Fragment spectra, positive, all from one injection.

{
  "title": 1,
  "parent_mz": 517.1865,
  "peakList": [[201.056, 4, "C12H9O3+"], [227.069, 7, "C14H11O3+"], [229.050, 14, "C13H9O4+"], [230.056, 2], [231.056, 3], [259.097, 100, "C15H15O4+"], [260.101, 17], [273.063, 9], [274.072, 55], [275.077, 6]]
}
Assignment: Best ion formula, uncertain: C30H29O8+. This ion alone may not settle the call. tR 5.8 min.

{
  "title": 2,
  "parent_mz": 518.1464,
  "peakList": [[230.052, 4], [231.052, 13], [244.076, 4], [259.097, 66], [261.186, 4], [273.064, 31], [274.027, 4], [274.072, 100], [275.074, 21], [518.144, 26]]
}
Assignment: Tentative formulas, best first: C25H28NO9S+ 0.12. tR 5.8 min.

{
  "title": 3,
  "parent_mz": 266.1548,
  "peakList": [[104.063, 6], [131.049, 52, "C9H7O+"], [132.051, 8], [165.060, 4], [211.080, 5], [224.108, 4, "C15H14NO+ (loss of C3H6)"], [233.120, 4], [235.021, 3], [245.081, 4], [266.156, 100, "C18H20NO+ (precursor)"]]
}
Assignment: Composition C18H20NO+; not identified further. This scan alone may not settle the call. tR 5.9 min.

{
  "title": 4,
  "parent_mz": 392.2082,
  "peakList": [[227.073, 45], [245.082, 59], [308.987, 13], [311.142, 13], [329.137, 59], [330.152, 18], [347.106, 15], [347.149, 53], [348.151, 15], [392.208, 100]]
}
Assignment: Best ion formula, uncertain: C21H30NO6+. This scan alone may not settle the call. tR 5.9 min.

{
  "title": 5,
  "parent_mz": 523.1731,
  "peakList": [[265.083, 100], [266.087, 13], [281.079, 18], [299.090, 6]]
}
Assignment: Tentative formulas, best first: C25H32O10P+ 0.19. tR 6.1 min.

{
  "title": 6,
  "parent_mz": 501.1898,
  "peakList": [[189.054, 11, "C11H9O3+"], [201.052, 5], [205.050, 5, "C11H9O4+"], [217.052, 7], [217.084, 3], [243.102, 46, "C15H15O3+"], [244.107, 7], [259.096, 100, "C15H15O4+"], [260.099, 16], [273.063, 3]]
}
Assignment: Best ion formula, uncertain: C30H29O7+. tR 6.1 min.

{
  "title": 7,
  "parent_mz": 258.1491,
  "peakList": [[144.080, 16, "C10H10N+"], [145.085, 3], [172.075, 27, "C11H10NO+ (loss of C5H10O)"], [174.091, 4], [202.086, 96, "C12H12NO2+ (loss of C4H8)"], [203.090, 11], [258.148, 100, "C16H20NO2+ (precursor)"]]
}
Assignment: Likely formula C16H19NO2 ([M+H]+, ion C16H20NO2+). tR 6.3 min.
Possible structures for C16H19NO2 [M+H]+ (probability): 4-methoxy-1-methyl-3-(3-methylbut-2-enyl)quinolin-2-one, COc1c(CC=C(C)C)c(=O)n(C)c2ccccc12: 31%; something else: 69%

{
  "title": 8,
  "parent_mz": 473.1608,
  "peakList": [[175.040, 18, "C10H7O3+"], [187.039, 11, "C11H7O3+"], [189.057, 5], [201.054, 4], [203.070, 27, "C12H11O3+"], [204.072, 3], [229.035, 4], [229.086, 100, "C14H13O3+"], [230.092, 11], [415.117, 6, "C25H19O6+ (loss of C3H6O)"]]
}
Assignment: Likely formula C28H24O7 ([M+H]+, ion C28H25O7+). tR 6.3 min.

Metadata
Species: Citrus sinensis
Instrument: maXis 4G
Preparation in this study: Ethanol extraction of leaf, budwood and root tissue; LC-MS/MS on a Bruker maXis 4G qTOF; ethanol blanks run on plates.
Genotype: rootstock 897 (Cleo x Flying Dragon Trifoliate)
Extract: ethanol
Strain: Ruby Red scion
Disease rating: 1
Setting: orchard grove
Material: Roots
Health: Survivor
Project: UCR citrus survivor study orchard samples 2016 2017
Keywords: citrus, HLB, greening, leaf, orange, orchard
